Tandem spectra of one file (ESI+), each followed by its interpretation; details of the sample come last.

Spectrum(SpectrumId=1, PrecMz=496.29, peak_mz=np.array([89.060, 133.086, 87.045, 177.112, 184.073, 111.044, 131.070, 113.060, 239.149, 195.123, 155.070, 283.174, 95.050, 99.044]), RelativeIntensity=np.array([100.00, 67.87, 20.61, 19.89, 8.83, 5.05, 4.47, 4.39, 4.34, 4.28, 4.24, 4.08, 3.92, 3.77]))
Small ions: 133.086 C6H13O3+, 111.044 C6H7O2+, 89.060 C4H9O2+, 87.045 C4H7O2+. Commonly read as 133.086 (polyethylene glycol unit), 89.060 (polyethylene glycol unit), though other structures fit. No confident formula. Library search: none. RT 236 s.

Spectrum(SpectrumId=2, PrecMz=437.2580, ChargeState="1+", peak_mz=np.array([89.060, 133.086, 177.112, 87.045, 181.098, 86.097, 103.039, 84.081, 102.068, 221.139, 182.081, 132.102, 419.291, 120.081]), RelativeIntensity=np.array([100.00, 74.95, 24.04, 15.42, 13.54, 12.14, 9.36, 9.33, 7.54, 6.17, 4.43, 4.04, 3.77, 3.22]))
Small ions: 133.086 C6H13O3+, 103.039 C4H7O3+, 89.060 C4H9O2+, 87.045 C4H7O2+, 86.097 C5H12N+, 84.081 C5H10N+. Commonly read as 133.086 (polyethylene glycol unit), 89.060 (polyethylene glycol unit), though other structures fit. No confident formula. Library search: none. RT 237 s.

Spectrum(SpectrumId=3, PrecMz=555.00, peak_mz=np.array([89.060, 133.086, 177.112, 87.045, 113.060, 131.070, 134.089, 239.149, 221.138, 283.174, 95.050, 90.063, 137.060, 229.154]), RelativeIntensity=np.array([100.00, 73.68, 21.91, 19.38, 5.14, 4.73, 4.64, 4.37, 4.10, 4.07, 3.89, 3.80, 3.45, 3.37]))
Small ions: 133.086 C6H13O3+, 113.060 C6H9O2+, 89.060 C4H9O2+, 87.045 C4H7O2+. Commonly read as 133.086 (polyethylene glycol unit), 89.060 (polyethylene glycol unit), though other structures fit. No confident formula. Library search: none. RT 245 s.

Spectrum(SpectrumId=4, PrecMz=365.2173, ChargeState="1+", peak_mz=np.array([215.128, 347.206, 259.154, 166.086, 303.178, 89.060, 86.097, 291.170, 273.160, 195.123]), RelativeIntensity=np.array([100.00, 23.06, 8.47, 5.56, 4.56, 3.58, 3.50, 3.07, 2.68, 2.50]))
No confident formula. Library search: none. RT 251 s.

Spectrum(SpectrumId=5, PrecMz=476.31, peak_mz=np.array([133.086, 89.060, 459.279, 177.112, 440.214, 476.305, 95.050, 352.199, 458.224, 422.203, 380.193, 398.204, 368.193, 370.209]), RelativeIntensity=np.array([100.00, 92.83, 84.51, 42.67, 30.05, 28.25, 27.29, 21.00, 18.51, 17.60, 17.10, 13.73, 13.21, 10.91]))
Small ions: 133.086 C6H13O3+, 95.050 C6H7O+, 89.060 C4H9O2+. Commonly read as 133.086 (polyethylene glycol unit), 89.060 (polyethylene glycol unit), though other structures fit. No confident formula. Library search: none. RT 252 s.

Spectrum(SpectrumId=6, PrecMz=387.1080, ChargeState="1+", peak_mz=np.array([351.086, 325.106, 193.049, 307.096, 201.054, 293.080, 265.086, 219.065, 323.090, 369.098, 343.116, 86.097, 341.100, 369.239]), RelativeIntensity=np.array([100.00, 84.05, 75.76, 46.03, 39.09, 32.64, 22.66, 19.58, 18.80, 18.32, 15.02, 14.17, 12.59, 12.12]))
Small ions: 86.097 C5H12N+. No confident formula. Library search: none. RT 253 s.

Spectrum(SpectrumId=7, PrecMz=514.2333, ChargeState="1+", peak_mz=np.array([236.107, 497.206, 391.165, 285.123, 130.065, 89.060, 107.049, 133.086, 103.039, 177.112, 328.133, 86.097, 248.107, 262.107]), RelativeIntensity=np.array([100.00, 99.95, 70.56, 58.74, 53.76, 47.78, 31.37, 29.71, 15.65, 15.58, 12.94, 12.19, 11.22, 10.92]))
Small ions: 133.086 C6H13O3+, 130.065 C9H8N+, 107.049 C7H7O+, 103.039 C4H7O3+, 89.060 C4H9O2+. Commonly read as 133.086 (polyethylene glycol unit), 130.065 (indole methylene), 89.060 (polyethylene glycol unit), though other structures fit. No confident formula. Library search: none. RT 255 s.

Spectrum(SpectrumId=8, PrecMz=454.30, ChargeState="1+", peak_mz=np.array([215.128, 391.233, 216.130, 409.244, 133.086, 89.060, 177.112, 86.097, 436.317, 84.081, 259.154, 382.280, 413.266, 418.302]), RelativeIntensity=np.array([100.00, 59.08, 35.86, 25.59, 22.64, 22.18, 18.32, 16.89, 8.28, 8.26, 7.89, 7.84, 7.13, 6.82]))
Small ions: 133.086 C6H13O3+, 89.060 C4H9O2+, 86.097 C5H12N+, 84.081 C5H10N+. Commonly read as 133.086 (polyethylene glycol unit), 89.060 (polyethylene glycol unit), 86.097 (leucine or isoleucine immonium), though other structures fit. No confident formula. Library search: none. RT 255 s.

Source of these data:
Organism or sample type: Homo sapiens
Mass spectrometer: Q Exactive
Run details: method: Q Exactive; material: feces
Project: AMG SeedGrant
